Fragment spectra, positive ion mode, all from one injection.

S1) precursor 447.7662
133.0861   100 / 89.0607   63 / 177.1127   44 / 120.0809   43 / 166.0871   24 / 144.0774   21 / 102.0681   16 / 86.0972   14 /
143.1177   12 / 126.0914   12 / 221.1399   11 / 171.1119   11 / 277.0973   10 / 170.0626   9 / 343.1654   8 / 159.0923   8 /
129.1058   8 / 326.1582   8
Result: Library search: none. Formula: undetermined. Low-mass fragments fit 159.0923 C10H11N2+, 144.0774 C5H10N3O2+, 143.1177 C7H15N2O+, 133.0861 C6H13O3+, 126.0914 C7H12NO+, 120.0809 C8H10N+. Often a marker: 133.0861 (polyethylene glycol unit), 120.0809 (phenylalanine immonium); isomers are possible. RT 227 s.

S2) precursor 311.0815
156.0768   100 "C6H10N3O2+ (piece *Nc1cc(OC)nc(OC)n1)" / 108.0446   39 "C6H6NO+" / 156.0116   37 "C6H6NO2S+ (piece *S(=O)(=O)c1ccc(N)cc1)" / 92.0495   21 "C6H6N+ (piece *c1ccc(N)cc1)" / 311.0811   14 "C12H15N4O4S+ (precursor)" / 245.1037   12 "C12H13N4O2+ (loss of H2O2S)" / 218.0233   10 "C6H8N3O4S+ (piece *S(=O)(=O)Nc1cc(OC)nc(OC)n1)" / 154.0612   9 "C6H8N3O2+ (piece *Nc1cc(OC)nc(OC)n1)" /
173.0587   8 / 155.0689   7 / 157.0788   6 / 230.0799   5
Result: Likely Sulfadimethoxine, COc1cc(NS(=O)(=O)c2ccc(N)cc2)nc(OC)n1 (C12H14N4O4S, [M+H]+). Class: Benzene and substituted derivatives. Confidence 0.79. RT 228 s.
Structure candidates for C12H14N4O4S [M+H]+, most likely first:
  Sulfadimethoxine, COc1cc(NS(=O)(=O)c2ccc(N)cc2)nc(OC)n1: 79%
  sulphamoprine, COc1cc(OC)nc(NS(=O)(=O)c2ccc(N)cc2)n1: 9%
  Sulfadoxine, COc1ncnc(NS(=O)(=O)c2ccc(N)cc2)c1OC: 5%
  not listed: 7%

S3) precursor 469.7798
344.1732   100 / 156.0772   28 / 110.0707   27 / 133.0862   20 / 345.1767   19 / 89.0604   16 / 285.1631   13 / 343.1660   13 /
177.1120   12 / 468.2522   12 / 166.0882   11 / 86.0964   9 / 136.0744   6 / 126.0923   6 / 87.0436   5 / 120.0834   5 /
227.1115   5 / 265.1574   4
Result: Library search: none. Formula: undetermined. Low-mass fragments fit 156.0772 C6H10N3O2+, 133.0862 C6H13O3+, 86.0964 C5H12N+. Often a marker: 133.0862 (polyethylene glycol unit); isomers are possible. RT 231 s.

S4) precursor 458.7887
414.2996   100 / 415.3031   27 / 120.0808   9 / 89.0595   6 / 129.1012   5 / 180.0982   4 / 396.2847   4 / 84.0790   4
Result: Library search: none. Formula: undetermined. Low-mass fragments fit 120.0808 C8H10N+, 89.0595 C4H9O2+. RT 231 s.

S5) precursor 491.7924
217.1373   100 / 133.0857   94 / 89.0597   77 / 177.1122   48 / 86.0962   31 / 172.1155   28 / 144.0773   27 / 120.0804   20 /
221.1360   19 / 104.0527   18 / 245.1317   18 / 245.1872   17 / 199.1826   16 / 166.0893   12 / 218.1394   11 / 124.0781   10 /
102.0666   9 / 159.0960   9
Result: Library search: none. Formula: undetermined. Low-mass fragments fit 144.0773 C5H10N3O2+, 133.0857 C6H13O3+, 102.0666 C3H8N3O+, 89.0597 C4H9O2+, 86.0962 C5H12N+. Often a marker: 133.0857 (polyethylene glycol unit), 89.0597 (polyethylene glycol unit), 86.0962 (leucine or isoleucine immonium); isomers are possible. RT 232 s.

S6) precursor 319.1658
150.0914   100 "C9H12NO+" / 168.1020   71 "C9H14NO2+" / 108.0808   66 "C7H10N+" / 136.0758   62 "C8H10NO+" / 178.0861   39 "C10H12NO2+" / 126.0914   28 "C7H12NO+" / 196.0979   22 "C10H14NO3+" / 148.0763   14 "C9H10NO+" /
83.0854   11 "C6H11+" / 275.1759   10 "C16H23N2O2+ (loss of CO2)" / 261.1600   9 "C15H21N2O2+ (loss of C2H2O2)" / 233.1647   8 "C14H21N2O+ (loss of C3H2O3)" / 194.0808   8 "C10H12NO3+" / 166.0866   7 "C9H12NO2+" / 151.0948   7 / 134.0967   5 "C9H12N+" /
169.1046   4 / 109.0854   4
Result: Best ion formula, uncertain: C17H23N2O4+. Confidence 0.72. RT 234 s.

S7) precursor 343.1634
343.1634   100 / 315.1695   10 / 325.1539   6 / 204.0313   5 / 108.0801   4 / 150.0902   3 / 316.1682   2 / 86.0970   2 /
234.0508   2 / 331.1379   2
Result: Best ion formula, uncertain: C17H24N2NaO4+. RT 235 s.

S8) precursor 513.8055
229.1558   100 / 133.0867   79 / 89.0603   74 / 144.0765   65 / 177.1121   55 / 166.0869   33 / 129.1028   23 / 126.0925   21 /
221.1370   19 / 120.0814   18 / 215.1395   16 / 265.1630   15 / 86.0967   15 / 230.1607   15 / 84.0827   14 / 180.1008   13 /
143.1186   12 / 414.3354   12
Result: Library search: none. Formula: undetermined. Low-mass fragments fit 166.0869 C9H12NO2+, 144.0765 C5H10N3O2+, 129.1028 C6H13N2O+, 120.0814 C8H10N+, 89.0603 C4H9O2+, 86.0967 C5H12N+. Often a marker: 120.0814 (phenylalanine immonium), 89.0603 (polyethylene glycol unit); isomers are possible. RT 236 s.

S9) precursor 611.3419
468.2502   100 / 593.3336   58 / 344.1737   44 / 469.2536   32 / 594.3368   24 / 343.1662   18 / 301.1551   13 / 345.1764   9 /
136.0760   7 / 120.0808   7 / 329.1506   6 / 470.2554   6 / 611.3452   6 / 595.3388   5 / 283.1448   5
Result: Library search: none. Formula: undetermined. Low-mass fragments fit 136.0760 C8H10NO+, 120.0808 C8H10N+. RT 237 s.

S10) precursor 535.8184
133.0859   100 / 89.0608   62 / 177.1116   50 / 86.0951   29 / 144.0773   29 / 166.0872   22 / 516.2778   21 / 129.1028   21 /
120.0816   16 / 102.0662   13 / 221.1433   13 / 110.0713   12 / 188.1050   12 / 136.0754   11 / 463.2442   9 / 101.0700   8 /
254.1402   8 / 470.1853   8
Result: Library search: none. Formula: undetermined. Low-mass fragments fit 144.0773 C5H10N3O2+, 136.0754 C8H10NO+, 133.0859 C6H13O3+, 129.1028 C6H13N2O+, 110.0713 C5H8N3+, 102.0662 C3H8N3O+. Often a marker: 133.0859 (polyethylene glycol unit); isomers are possible. RT 238 s.

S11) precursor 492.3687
474.3596   100 "C29H48NO4+ (loss of H2O)" / 475.3621   29 / 128.0706   14 "C6H10NO2+" / 185.1654   7 / 213.1596   5 / 476.3637   4 / 86.0967   4 "C5H12N+"
Result: Best ion formula, uncertain: C29H50NO5+. This scan alone may not settle the call. Confidence 0.81. RT 239 s.

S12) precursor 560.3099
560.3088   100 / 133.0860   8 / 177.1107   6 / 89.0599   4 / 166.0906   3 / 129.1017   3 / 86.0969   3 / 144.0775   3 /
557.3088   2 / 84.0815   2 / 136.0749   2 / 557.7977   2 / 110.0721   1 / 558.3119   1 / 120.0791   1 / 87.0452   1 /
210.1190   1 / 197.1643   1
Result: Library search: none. Formula: undetermined. Low-mass fragments fit 133.0860 C6H13O3+, 89.0599 C4H9O2+, 86.0969 C5H12N+. Often a marker: 133.0860 (polyethylene glycol unit), 89.0599 (polyethylene glycol unit), 86.0969 (leucine or isoleucine immonium); isomers are possible. RT 240 s.

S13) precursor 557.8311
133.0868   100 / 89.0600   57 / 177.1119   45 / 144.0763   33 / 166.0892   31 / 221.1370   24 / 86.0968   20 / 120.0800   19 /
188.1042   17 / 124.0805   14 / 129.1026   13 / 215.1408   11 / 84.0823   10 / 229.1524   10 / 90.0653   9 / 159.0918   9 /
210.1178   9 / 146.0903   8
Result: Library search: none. Formula: undetermined. Low-mass fragments fit 159.0918 C10H11N2+, 129.1026 C6H13N2O+, 89.0600 C4H9O2+, 86.0968 C5H12N+. Often a marker: 89.0600 (polyethylene glycol unit), 86.0968 (leucine or isoleucine immonium); isomers are possible. RT 240 s.

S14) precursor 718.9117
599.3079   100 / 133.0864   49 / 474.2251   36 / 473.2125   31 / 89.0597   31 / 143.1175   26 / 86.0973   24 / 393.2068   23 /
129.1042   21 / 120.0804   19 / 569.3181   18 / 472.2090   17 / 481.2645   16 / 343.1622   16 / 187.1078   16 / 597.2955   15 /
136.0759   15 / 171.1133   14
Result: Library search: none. Formula: undetermined. Low-mass fragments fit 171.1133 C8H15N2O2+, 136.0759 C8H10NO+, 133.0864 C6H13O3+, 89.0597 C4H9O2+. Often a marker: 136.0759 (tyrosine immonium), 133.0864 (polyethylene glycol unit), 89.0597 (polyethylene glycol unit); isomers are possible. RT 241 s.

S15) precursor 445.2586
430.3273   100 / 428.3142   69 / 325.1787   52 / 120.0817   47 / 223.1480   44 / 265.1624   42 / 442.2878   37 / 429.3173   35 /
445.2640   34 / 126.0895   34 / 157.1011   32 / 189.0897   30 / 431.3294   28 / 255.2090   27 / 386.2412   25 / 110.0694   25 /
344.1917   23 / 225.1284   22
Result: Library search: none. Formula: undetermined. Low-mass fragments fit 157.1011 C12H13+. RT 244 s.

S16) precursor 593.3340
344.1734   100 "C19H24N2O4+•" / 343.1657   55 "C19H23N2O4+" / 593.3330   42 "C33H45N4O6+ (precursor)" / 345.1767   22 / 468.2495   22 "C26H34N3O5+" / 469.2559   19 / 470.2603   6
Result: Ion C33H45N4O6+, likely [M+H]+ of C33H44N4O6; structure open. Confidence 0.73. RT 245 s.
Structure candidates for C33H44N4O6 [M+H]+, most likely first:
  CCC1=C(C)C(Cc2[nH]c(C=C3N=C(CC4NC(=O)C(C)C4CC)C(C)=C3CCC(=O)O)c(CCC(=O)O)c2C)NC1=O (in silico): 16%
  not listed: 84%

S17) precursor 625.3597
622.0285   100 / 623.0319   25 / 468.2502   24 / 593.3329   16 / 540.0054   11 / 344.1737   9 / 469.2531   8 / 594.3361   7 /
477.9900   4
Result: Ion formula C34H49N4O7+; adduct and structure open. This scan alone may not settle the call. Much of the strong signal is not assigned to this ion. RT 245 s.

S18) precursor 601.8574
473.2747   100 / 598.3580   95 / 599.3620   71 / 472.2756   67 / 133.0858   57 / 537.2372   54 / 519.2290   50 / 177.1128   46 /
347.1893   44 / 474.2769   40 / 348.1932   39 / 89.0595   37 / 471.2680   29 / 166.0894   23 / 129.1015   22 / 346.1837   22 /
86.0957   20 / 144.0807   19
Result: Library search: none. Formula: undetermined. Low-mass fragments fit 144.0807 C10H10N+, 133.0858 C6H13O3+, 89.0595 C4H9O2+. Often a marker: 133.0858 (polyethylene glycol unit), 89.0595 (polyethylene glycol unit); isomers are possible. RT 246 s.

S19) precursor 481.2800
315.2320   100 "C21H31O2+" / 309.1853   64 / 243.1379   62 "C16H19O2+" / 187.1476   61 "C14H19+" / 385.2372   52 "C24H33O4+ (loss of C2H8O4)" / 233.1528   51 / 327.1957   49 / 375.2528   49 "C23H35O4+" /
339.2320   46 "C23H31O2+" / 161.1327   44 "C12H17+" / 173.1324   44 "C13H17+" / 145.1014   42 "C11H13+" / 369.2068   41 "C23H29O4+" / 303.1605   41 "C18H23O4+" / 323.2016   40 / 159.1180   40 "C12H15+" /
273.1852   37 "C18H25O2+" / 357.2426   37 "C23H33O3+"
Result: Best ion formula, uncertain: C26H41O8+. Confidence 0.76. RT 247 s.

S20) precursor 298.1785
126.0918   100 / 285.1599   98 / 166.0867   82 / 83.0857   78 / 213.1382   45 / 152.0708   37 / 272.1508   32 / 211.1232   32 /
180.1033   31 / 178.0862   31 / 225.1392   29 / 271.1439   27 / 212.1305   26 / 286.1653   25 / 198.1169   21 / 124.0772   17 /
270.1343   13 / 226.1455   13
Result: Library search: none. Formula: undetermined. Low-mass fragments fit 166.0867 C9H12NO2+, 152.0708 C8H10NO2+, 126.0918 C7H12NO+, 83.0857 C6H11+. RT 247 s.

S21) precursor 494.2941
414.3373   100 "C27H44NO2+ (loss of SO3)" / 396.3266   50 "C27H42NO+ (loss of H2O4S)" / 415.3409   30 / 397.3303   14 / 494.2940   12 "C27H44NO5S+ (precursor)" / 416.3428   4
Result: Ion C27H44NO5S+, likely [M+H]+ of C27H43NO5S; structure open. Confidence 0.81. RT 252 s.

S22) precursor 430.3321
430.3321   100 "C27H44NO3+ (precursor)" / 128.0705   22 "C6H10NO2+" / 161.1322   5 "C12H17+" / 273.2225   4 "C19H29O+" / 255.2117   4 "C19H27+" / 140.1074   2 "C8H14NO+" / 147.1168   2 "C11H15+" / 129.0748   2 /
100.0772   2 / 274.2249   1 / 156.1024   1 "C8H14NO2+" / 412.3248   1
Result: Ion C27H44NO3+, likely [M+H]+ of C27H43NO3; structure open. Confidence 0.87. RT 253 s.

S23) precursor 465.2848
345.1460   100 / 411.2498   21 / 393.2442   21 "C26H33O3+ (loss of H8O4)" / 351.2332   18 "C24H31O2+" / 309.1877   17 / 369.2428   15 "C24H33O3+ (loss of C2H8O4)" / 233.1544   15 "C15H21O2+" / 159.1169   15 "C12H15+" /
191.1072   14 "C12H15O2+" / 327.1949   14 / 121.1040   13 / 189.1281   13 "C13H17O+" / 185.1324   13 "C14H17+" / 365.2517   13 / 175.1117   12 "C12H15O+" / 133.1006   12 "C10H13+" /
201.1270   11 "C14H17O+" / 173.1319   11 "C13H17+"
Result: Ion formula C26H41O7+; adduct and structure open. This scan alone may not settle the call. Confidence 0.95. RT 258 s.

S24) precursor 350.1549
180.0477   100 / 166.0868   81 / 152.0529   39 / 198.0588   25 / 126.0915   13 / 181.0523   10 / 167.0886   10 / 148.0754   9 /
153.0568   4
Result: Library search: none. Candidate ion formulas, none certain: C17H24N3O3S+ 0.10. Low-mass fragments fit 166.0868 C9H12NO2+, 126.0915 C7H12NO+. RT 260 s.

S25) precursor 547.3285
298.1677   100 "C18H22N2O2+•" / 422.2440   72 "C25H32N3O3+" / 547.3279   56 "C32H43N4O4+ (precursor)" / 297.1606   34 "C18H21N2O2+" / 272.1524   29 "C16H20N2O2+•" / 423.2482   28 / 299.1718   22 / 271.1439   8 "C16H19N2O2+" /
273.1555   7 / 424.2534   7
Result: Ion C32H43N4O4+, likely [M+H]+ of C32H42N4O4; structure open. This scan alone may not settle the call. Confidence 0.74. RT 261 s.

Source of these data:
Species: Homo sapiens
Acquired on: maXis
Study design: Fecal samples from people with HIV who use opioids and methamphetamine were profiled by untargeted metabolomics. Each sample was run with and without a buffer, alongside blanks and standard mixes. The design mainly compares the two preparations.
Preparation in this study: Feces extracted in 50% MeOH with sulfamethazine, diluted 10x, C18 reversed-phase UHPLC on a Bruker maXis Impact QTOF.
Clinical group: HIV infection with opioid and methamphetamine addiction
Material: feces
Treatment: with buffer
Extract: 50% methanol
Method: C18 RP-UHPLC, Bruker maXis Impact
Project: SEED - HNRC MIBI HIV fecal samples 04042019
